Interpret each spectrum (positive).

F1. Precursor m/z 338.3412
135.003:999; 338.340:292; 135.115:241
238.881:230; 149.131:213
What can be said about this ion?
Ion formula probably C22H44NO+. Some main peaks are unassigned, so the spectrum may be mixed. Eluted at 588 s.

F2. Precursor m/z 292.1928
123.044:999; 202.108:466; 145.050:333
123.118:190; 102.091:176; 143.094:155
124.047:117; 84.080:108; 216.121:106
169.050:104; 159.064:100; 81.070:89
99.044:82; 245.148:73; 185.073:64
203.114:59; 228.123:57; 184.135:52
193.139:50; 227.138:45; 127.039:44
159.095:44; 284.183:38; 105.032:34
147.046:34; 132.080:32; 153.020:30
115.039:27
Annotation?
By mass alone: 123.044 C7H7O2+, 102.091 C5H12NO+, 99.044 C5H7O2+, 84.080 C5H10N+, 81.070 C6H9+. Eluted at 193 s.

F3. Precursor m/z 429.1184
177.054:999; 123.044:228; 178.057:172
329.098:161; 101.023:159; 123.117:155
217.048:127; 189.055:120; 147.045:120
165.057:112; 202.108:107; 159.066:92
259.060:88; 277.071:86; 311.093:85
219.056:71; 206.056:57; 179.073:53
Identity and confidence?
Formula candidates: C15H21N6O7S+, score 0.40. By mass alone: 159.066 C8H7N4+, 123.117 C9H15+, 123.044 C7H7O2+, 101.023 C4H5O3+. Eluted at 238 s.

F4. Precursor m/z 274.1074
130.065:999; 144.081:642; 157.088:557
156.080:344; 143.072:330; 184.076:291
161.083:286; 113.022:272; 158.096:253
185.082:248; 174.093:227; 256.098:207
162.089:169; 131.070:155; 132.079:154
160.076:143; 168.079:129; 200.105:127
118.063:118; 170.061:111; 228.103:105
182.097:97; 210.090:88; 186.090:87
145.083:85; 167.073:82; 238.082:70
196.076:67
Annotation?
C15H16NO4+; most likely C15H15NO4 as [M+H]+. No structure assigned. Likely class: Indoles and derivatives. Eluted at 204 s.
Fragment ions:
  130.065 C9H8N+ (C6H8O4 lost)
  144.081 C10H10N+ (C5H6O4 lost)
  156.080 C11H10N+ (C4H6O4 lost)
  157.088 C11H11N+•
  158.096 C11H12N+ (C4H4O4 lost)
  160.076 C10H10NO+ (C5H6O3 lost)
  161.083 C10H11NO+•
  168.079 C9H12O3+•
  184.076 C12H10NO+ (C3H6O3 lost)
  185.082 C9H13O4+ (C6H3N lost)
  196.076 C13H10NO+ (C2H6O3 lost)

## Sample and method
Source: Malus domestica
Acquired on: maXis
Preparation in this study: Methanol-water or ethanol-water extraction with internal standards (sulfa drugs); C18 reversed-phase UHPLC, Bruker maXis Impact QTOF, positive electrospray, LC-MS/MS.
Run details: strain: Newtown Pippin; material: apple cider
Accession: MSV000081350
